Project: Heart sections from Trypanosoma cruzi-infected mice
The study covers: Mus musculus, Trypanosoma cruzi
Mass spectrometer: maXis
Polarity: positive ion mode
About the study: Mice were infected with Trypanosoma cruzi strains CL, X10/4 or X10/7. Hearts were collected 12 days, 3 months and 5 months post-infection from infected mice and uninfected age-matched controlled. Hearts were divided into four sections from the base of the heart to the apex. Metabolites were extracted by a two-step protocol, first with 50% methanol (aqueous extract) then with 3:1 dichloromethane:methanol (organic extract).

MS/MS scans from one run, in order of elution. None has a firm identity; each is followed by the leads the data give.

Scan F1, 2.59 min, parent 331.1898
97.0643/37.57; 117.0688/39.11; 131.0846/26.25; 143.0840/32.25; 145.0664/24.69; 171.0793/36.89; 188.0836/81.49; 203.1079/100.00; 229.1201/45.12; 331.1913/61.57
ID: Main product ions: 229.1201 C15H17O2+, 117.0688 C9H9+. Likely formula C20H26O4 ([M+H]+, ion C20H27O4+). (p = 0.84)

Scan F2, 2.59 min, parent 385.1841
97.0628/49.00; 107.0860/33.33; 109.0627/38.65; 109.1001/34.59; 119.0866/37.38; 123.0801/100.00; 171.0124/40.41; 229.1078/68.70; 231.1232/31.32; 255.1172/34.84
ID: Ion formula probably C17H30NaO8+. The call may need more than this one scan. (p = 0.67)

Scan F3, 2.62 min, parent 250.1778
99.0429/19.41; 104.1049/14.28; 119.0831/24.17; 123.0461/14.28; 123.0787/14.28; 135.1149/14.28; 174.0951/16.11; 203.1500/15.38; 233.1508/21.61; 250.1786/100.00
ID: Neutral losses: NH3 to 233.1508. The ion is C13H25NNaO2+. Another ion of the same compound would help confirm this.

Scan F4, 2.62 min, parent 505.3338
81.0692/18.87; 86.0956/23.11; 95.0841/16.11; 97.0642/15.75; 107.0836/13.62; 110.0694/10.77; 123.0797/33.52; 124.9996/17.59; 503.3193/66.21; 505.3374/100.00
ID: Low-mass fragments fit 86.0956 C5H12N+. Formula: undetermined. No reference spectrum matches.

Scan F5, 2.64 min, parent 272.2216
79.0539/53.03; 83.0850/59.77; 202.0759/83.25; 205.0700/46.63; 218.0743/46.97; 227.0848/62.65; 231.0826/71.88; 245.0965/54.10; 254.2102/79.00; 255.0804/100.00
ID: Neutral losses: H2O to 254.2102. Fragments: 254.2102 C15H28NO2+, 83.0850 C6H11+. Ion formula probably C15H30NO3+. Much of the strong signal is not assigned to this ion.

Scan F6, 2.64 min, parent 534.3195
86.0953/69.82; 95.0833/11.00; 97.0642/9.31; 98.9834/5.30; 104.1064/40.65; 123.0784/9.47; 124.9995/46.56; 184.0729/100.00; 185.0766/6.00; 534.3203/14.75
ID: Tentatively the lipid PC 18:2 (C26H48NO8P, [M+H]+). (p = 0.66)

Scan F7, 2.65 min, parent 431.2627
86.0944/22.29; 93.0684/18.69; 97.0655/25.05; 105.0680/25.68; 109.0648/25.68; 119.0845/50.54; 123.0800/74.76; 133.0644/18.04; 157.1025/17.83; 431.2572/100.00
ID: Low-mass fragments fit 97.0655 C6H9O+, 86.0944 C5H12N+. Possible markers: 86.0944 (leucine or isoleucine immonium). Formula: undetermined. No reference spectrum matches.

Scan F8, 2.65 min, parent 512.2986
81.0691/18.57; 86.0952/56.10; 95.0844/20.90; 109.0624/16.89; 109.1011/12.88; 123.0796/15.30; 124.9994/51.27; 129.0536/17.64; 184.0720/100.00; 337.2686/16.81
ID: Assigned ions: 95.0844 C7H11+, 86.0952 C5H12N+, 81.0691 C6H9+. Tentatively the lipid PC 15:0;O (C23H46NO9P, [M+H]+). (p = 0.58)

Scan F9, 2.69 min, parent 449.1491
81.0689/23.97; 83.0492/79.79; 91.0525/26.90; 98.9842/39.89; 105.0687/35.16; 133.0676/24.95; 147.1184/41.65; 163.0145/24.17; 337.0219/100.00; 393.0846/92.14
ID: Neutral losses: C4H8 to 393.0846. Formula candidates: C20H25N4O6S+, score 0.16. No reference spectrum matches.

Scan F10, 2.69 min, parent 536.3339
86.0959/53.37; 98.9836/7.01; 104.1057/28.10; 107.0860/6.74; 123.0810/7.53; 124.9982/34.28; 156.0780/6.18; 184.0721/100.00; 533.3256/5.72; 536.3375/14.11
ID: Main product ions: 123.0810 C8H11O+, 104.1057 C5H14NO+, 86.0959 C5H12N+. Likely formula C26H50NO8P ([M+H]+, ion C26H51NO8P+). Class: Glycerophospholipids. (p = 0.96)

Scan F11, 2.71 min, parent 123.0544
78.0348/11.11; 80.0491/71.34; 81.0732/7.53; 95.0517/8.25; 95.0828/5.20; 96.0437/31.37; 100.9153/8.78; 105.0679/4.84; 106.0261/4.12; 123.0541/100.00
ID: Neutral losses: HCN to 96.0437, HNCO to 80.0491. Assigned ions: 96.0437 C5H6NO+, 80.0491 C5H6N+, 78.0348 C5H4N+. [M+H]+ of C6H6N2O, probably Nicotinamide, NC(=O)c1cccnc1. Class: Pyridines and derivatives. (p = 0.87).
Chance of each structure for C6H6N2O [M+H]+: Nicotinamide, NC(=O)c1cccnc1: 87%; none of these: 13%

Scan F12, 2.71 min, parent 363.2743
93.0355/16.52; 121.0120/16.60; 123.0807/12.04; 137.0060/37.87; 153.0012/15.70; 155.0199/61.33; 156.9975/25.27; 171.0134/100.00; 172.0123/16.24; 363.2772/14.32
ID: Formula: undetermined. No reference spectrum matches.

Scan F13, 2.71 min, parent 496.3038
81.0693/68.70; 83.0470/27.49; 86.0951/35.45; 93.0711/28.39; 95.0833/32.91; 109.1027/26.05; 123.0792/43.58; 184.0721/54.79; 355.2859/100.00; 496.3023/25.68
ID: Ion formula probably C23H47NO8P+. Another ion of the same compound would help confirm this. (p = 0.78)

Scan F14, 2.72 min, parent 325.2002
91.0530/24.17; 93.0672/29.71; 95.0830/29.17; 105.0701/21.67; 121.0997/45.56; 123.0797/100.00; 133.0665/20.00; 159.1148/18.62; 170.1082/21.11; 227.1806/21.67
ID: Ion formula probably C18H29O5+. (p = 0.50)

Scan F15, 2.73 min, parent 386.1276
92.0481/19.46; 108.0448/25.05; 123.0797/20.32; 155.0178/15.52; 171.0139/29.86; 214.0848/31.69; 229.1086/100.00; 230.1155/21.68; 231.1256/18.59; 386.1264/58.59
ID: Ion formula probably C18H20N5O3S+. (p = 0.57)

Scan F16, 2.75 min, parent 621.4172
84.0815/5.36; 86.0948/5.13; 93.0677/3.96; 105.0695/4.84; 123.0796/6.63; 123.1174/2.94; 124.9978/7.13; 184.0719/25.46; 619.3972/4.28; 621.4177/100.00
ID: Low-mass fragments fit 105.0695 C8H9+, 86.0948 C5H12N+, 84.0815 C5H10N+. Possible markers: 84.0815 (lysine or pipecolate immonium). Formula: undetermined. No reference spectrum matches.

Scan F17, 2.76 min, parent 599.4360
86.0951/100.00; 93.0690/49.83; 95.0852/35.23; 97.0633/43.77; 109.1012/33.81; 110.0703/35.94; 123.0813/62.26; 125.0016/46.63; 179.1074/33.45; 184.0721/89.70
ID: Low-mass fragments fit 123.0813 C8H11O+, 95.0852 C7H11+, 86.0951 C5H12N+. Formula: undetermined. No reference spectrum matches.

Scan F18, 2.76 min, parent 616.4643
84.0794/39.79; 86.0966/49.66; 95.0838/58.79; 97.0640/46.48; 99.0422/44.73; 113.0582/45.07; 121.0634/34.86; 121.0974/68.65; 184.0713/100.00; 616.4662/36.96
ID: Low-mass fragments fit 86.0966 C5H12N+, 84.0794 C5H10N+. Possible markers: 84.0794 (lysine or pipecolate immonium). Formula: undetermined. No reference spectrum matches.

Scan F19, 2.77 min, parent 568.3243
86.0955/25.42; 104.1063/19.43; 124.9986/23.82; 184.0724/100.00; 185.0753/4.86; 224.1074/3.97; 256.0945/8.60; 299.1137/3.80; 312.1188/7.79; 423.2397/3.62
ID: Tentatively the lipid PC 18:1;O2 (C26H50NO10P, [M+H]+). (p = 0.86)

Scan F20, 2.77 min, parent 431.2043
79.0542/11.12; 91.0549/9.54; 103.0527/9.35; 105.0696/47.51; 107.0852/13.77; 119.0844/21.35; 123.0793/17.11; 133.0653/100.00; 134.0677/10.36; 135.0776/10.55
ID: Ion formula probably C22H32NaO7+. A better scan would help confirm this. (p = 0.78)

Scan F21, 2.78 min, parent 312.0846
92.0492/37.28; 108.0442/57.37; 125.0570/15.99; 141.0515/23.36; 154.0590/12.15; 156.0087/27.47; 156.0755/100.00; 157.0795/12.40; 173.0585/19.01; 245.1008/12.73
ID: [M+H]+ of C12H14N4O4S; a weak lead is Sulfadimethoxine, COc1cc(NS(=O)(=O)c2ccc(N)cc2)nc(OC)n1 or something close to it. The selected precursor is its M+1 isotope peak. (p = 0.68)

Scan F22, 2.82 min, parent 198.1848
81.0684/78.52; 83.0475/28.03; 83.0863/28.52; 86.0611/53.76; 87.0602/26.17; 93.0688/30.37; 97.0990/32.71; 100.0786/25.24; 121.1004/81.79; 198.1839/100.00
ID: Fragment formulas: 121.1004 C9H13+, 81.0684 C6H9+. The ion is C12H24NO+. (p = 0.97).
Chance of each structure: 3-hydroxydodecanamide, CCCCCCCCCC(O)CC(N)=O as [M+H-H2O]+: 20%; Azacyclotridecan-2-one, O=C1CCCCCCCCCCCN1 as [M+H]+: 12%; 4-(2,2,3-trimethylcyclopentyl)butanamide, CC1CCC(CCCC(N)=O)C1(C)C as [M+H]+: 5%; none of these: 63%

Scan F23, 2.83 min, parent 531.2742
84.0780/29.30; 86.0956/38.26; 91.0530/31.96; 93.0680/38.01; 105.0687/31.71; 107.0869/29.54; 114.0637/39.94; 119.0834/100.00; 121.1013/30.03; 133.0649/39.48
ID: Low-mass fragments fit 121.1013 C9H13+, 86.0956 C5H12N+. Formula: undetermined. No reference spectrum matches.

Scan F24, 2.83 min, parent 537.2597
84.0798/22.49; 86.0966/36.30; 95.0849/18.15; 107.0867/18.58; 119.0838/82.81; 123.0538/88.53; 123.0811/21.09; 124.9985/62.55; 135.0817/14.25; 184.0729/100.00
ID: Low-mass fragments fit 123.0811 C8H11O+, 86.0966 C5H12N+, 84.0798 C5H10N+. Possible markers: 84.0798 (lysine or pipecolate immonium). Formula: undetermined. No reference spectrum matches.

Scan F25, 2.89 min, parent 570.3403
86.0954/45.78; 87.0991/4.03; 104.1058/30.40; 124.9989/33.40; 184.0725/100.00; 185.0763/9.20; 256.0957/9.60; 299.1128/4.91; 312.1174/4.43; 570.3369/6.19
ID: Low-mass fragments fit 104.1058 C5H14NO+, 86.0954 C5H12N+. Possible markers: 104.1058 (choline). Formula candidates: C31H49NNaO7+, score 0.12. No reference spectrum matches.

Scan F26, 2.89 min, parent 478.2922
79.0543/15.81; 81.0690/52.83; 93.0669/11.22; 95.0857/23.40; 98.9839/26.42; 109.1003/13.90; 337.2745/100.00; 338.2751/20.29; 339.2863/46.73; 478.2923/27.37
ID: Ion formula probably C23H45NO7P+. Class: Glycerophospholipids. (p = 0.87)

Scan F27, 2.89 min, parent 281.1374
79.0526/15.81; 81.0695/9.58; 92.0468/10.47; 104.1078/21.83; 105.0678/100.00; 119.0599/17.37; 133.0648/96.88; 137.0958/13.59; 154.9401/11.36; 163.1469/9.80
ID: Ion formula probably C15H21O5+. (p = 0.59)

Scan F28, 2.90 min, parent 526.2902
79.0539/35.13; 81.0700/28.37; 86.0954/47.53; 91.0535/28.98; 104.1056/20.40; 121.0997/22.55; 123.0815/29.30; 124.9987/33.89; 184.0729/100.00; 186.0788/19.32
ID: Tentatively the lipid LPE 22:6 (C27H44NO7P, [M+H]+). A better scan would help confirm this. (p = 0.64)

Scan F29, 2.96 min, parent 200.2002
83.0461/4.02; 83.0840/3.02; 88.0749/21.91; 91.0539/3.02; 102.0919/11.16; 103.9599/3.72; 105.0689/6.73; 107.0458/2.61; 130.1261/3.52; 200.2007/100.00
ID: [M+H]+ of C12H25NO; a weak lead is Dodecanamide, CCCCCCCCCCCC(N)=O or something close to it. (p = 0.54).
Chance of each structure for C12H25NO [M+H]+: Dodecanamide, CCCCCCCCCCCC(N)=O: 54%; none of these: 46%

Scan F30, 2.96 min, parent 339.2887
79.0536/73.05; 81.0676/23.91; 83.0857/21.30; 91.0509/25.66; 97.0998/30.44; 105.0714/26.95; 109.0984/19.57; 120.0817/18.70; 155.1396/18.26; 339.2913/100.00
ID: Low-mass fragments fit 97.0998 C7H13+, 83.0857 C6H11+. Formula: undetermined. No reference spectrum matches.

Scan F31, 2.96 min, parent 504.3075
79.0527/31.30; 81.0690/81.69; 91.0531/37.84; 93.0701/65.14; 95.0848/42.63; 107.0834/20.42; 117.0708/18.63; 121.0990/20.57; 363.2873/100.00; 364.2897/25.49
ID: Neutral losses: C2H8NO4P to 363.2873. The ion is C25H47NO7P+. Class: Glycerophospholipids. A better scan would help confirm this. (p = 0.93)

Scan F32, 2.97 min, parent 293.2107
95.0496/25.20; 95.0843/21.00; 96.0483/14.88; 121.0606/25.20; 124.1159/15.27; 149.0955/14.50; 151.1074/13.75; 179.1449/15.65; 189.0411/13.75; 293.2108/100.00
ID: Ion formula probably C18H29O3+. Much of the strong signal is not assigned to this ion.

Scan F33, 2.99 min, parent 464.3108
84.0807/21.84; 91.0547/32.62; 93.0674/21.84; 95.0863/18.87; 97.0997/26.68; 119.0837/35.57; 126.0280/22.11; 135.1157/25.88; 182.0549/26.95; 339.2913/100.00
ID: Ion formula probably C23H47NO6P+. A better scan would help confirm this. (p = 0.70)

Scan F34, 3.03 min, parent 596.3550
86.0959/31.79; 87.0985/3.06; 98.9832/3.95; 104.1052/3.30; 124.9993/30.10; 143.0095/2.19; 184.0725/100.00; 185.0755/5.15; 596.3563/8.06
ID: Probably PC 20:1;O2, C28H54NO10P, as [M+H]+. (p = 0.77)
